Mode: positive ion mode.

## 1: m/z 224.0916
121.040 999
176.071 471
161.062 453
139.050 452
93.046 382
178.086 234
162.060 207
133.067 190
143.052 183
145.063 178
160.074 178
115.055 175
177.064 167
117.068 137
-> Ion formula C11H14NO4+; adduct and structure open. This scan alone may not settle the call. Much of the strong signal is not assigned to this ion. Retention time: 0.4 min.

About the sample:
Source: Mus musculus
Mass spectrometer: impact
Sample: material: caecum tissue; extract: methanol-water (1:1); method: C18 RP-UHPLC, Bruker Maxis Impact, positive ESI; health: healthy
Data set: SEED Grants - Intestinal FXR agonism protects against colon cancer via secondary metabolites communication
Keywords: SEED Grants, Mouse, GNPS, Metabolomics
MassIVE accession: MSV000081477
